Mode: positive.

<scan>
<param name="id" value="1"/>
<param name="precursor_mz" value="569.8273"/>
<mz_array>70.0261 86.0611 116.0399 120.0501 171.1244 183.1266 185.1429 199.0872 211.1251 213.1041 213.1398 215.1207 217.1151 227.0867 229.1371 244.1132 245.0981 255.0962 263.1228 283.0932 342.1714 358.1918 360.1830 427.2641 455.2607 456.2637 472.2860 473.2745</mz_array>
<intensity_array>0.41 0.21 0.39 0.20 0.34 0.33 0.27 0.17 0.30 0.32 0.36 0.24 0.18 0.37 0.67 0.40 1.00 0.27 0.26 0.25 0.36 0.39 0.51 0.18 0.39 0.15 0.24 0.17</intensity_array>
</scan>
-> By mass alone: 171.1244 C7H15N4O+. Retention time: 210 s.

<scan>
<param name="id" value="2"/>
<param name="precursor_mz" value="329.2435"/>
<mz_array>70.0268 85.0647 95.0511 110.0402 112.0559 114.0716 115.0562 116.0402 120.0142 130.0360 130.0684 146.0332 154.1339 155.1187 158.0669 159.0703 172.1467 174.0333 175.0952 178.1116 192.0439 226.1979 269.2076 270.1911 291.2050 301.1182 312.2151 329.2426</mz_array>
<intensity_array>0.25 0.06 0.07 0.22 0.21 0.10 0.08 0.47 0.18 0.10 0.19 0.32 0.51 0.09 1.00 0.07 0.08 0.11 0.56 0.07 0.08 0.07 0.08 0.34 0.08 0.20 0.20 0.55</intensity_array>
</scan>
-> Losses from the precursor: NH3 to 312.2151. By mass alone: 154.1339 C8H16N3+, 85.0647 C5H9O+. Retention time: 221 s.

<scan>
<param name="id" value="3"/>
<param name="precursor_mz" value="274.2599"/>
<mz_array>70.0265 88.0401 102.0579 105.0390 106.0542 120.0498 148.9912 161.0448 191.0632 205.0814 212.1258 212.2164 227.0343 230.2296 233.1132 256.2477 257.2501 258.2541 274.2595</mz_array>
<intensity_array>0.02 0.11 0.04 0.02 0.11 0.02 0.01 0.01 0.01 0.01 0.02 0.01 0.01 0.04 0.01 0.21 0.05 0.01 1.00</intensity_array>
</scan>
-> Losses from the precursor: H2O to 256.2477. Retention time: 252 s.

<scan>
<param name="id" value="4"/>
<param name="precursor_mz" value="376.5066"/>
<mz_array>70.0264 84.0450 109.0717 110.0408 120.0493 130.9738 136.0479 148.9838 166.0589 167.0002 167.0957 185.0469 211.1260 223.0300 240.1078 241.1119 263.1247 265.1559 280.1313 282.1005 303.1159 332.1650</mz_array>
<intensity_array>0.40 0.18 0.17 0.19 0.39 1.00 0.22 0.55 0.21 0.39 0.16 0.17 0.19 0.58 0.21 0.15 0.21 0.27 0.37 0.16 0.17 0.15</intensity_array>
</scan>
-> Reads as inorganic or metal-containing ion. This scan alone may not settle the call. Retention time: 257 s.

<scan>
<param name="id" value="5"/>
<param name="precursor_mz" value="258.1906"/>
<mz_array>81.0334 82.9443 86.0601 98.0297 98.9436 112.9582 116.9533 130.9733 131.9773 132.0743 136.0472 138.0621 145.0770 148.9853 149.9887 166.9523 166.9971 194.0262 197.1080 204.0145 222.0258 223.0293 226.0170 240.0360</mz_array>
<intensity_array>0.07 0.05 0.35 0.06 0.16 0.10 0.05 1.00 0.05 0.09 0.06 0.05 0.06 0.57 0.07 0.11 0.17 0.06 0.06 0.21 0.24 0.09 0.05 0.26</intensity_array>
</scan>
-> By mass alone: 86.0601 C4H8NO+. Retention time: 266 s.

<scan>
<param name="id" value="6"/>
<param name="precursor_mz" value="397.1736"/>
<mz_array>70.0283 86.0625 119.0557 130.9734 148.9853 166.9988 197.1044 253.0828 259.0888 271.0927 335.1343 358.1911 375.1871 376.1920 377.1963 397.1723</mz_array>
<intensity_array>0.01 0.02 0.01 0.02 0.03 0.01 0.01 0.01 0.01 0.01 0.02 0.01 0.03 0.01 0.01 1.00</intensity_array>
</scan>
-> Tentative composition C20H26N2NaO5+. This scan alone may not settle the call. Retention time: 275 s.

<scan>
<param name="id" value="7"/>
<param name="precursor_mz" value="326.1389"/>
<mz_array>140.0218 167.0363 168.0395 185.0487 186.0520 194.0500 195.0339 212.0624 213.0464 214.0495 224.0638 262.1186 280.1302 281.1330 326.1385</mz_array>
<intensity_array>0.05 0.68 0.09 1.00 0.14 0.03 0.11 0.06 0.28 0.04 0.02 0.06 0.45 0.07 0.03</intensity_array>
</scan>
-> C19H20NO4+; most likely C19H19NO4 as [M+H]+. No structure assigned. Retention time: 276 s.

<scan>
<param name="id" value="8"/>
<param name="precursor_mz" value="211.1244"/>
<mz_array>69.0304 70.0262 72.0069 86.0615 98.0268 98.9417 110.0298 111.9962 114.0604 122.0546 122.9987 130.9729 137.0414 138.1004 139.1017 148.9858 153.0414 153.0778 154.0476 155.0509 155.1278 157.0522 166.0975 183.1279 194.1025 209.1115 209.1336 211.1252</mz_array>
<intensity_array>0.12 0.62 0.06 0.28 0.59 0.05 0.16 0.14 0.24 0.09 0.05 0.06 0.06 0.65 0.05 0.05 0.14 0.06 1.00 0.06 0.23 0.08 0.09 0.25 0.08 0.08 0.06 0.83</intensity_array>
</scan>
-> Losses from the precursor: CO to 183.1279. Retention time: 281 s.

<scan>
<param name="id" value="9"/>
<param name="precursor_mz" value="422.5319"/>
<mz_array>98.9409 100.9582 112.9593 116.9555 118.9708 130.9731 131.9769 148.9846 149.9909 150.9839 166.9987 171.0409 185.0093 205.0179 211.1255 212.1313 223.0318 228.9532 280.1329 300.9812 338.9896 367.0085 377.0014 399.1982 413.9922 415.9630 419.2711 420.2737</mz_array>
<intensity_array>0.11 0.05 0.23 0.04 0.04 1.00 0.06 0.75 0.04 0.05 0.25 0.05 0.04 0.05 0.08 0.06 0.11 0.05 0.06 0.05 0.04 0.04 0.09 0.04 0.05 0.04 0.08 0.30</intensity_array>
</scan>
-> Reads as inorganic or metal-containing ion. Retention time: 285 s.

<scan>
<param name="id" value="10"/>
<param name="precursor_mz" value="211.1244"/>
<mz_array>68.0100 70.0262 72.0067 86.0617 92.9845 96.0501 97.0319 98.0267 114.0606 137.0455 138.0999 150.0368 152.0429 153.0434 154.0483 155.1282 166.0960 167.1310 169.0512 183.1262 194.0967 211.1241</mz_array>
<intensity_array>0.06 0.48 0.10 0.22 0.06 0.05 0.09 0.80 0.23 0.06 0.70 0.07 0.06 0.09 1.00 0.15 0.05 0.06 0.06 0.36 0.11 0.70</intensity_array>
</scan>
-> Losses from the precursor: NH3 to 194.0967. Retention time: 320 s.

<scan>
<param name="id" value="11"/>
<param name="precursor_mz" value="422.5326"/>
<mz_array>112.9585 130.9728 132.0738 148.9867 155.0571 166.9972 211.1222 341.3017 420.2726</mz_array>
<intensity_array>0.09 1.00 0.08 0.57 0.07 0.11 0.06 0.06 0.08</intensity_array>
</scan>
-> Reads as inorganic or metal-containing ion. Retention time: 324 s.

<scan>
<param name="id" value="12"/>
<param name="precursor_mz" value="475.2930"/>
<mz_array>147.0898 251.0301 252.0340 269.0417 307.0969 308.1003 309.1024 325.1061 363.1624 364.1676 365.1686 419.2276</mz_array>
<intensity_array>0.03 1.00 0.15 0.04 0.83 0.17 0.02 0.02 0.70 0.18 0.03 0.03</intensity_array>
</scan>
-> Tentative composition C26H35N8O+. This ion alone may not settle the call. Some main peaks are unassigned, so the spectrum may be mixed. Retention time: 342 s.

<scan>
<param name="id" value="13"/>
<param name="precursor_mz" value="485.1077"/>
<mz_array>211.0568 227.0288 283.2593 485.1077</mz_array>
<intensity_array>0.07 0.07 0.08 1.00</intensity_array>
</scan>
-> Reads as siloxane background ion. This scan alone may not settle the call. Retention time: 346 s.

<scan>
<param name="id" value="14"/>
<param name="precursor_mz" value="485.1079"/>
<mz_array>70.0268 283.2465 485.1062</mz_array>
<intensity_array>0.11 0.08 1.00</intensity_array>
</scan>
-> Reads as siloxane background ion. This scan alone may not settle the call. Retention time: 348 s.

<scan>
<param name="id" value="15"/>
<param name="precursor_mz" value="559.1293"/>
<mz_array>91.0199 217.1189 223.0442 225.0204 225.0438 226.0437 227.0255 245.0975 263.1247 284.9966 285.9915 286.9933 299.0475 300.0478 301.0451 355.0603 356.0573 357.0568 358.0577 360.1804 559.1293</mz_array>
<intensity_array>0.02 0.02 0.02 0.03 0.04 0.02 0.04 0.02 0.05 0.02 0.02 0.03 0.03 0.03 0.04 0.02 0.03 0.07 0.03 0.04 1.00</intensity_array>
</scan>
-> Tentative composition C26H25ClN6NaO3S+. This scan alone may not settle the call. Retention time: 372 s.
Assigned peaks: m/z 559.1293 precursor | m/z 300.0478 C19H10NOS+ | m/z 285.9915 C10H6ClN5NaS+ | m/z 245.0975 C13H18NaOS+
Candidates for C26H25ClN6O3S [M+Na]+, with the chance of each: N#CCCN(C1CCCC1)S(=O)(=O)c1ccc(Nc2ncc3c(n2)-c2ccc(Cl)cc2NC(=O)C3)cc1 8% | [C-]#[N+]CCN(C1CCCC1)S(=O)(=O)c1ccc(Nc2ncc3c(n2)-c2ccc(Cl)cc2NC(=O)C3)cc1 3% | not listed 89%

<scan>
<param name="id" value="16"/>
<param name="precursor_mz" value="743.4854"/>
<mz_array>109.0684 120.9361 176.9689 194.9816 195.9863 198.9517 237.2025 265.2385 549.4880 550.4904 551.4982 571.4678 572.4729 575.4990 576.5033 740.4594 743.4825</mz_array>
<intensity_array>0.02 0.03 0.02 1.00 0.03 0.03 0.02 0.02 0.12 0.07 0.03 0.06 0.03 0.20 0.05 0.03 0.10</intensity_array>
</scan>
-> Tentative composition C38H73NaO10P+. Retention time: 404 s.
Assigned peaks: m/z 743.4825 precursor | m/z 575.4990 C35H68NaO4+ | m/z 571.4678 C35H64NaO4+ | m/z 549.4880 C35H65O4+

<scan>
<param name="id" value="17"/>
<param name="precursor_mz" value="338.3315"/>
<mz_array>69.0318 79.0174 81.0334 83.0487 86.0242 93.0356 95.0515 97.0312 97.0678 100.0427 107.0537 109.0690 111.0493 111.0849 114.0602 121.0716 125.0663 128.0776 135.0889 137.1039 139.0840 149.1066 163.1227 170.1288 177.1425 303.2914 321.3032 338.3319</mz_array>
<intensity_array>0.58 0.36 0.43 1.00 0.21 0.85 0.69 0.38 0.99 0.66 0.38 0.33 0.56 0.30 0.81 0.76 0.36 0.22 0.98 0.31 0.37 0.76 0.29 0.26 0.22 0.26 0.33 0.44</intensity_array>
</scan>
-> Losses from the precursor: NH3 to 321.3032. By mass alone: 83.0487 C5H7O+, 81.0334 C5H5O+, 79.0174 C5H3O+. Retention time: 406 s.

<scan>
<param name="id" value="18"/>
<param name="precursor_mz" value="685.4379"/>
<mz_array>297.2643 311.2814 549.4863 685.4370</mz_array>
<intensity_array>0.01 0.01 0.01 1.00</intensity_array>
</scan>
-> Tentative composition C37H67O7P2+. This scan alone may not settle the call. Retention time: 436 s.

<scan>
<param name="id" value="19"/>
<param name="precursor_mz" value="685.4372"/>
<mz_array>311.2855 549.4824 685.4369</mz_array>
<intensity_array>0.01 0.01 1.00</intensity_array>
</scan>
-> Tentative composition C37H67O7P2+. This scan alone may not settle the call. Retention time: 438 s.

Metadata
Species named by the depositors: Skin microbe isolates
MS platform: impact HD
Material: culture extract of skin isolate
Extract: SPE HLB, 100% MeOH elution
Setting: human skin isolate
Medium: TSB
Dataset: Human Skin Microbiome Isolates
Keywords: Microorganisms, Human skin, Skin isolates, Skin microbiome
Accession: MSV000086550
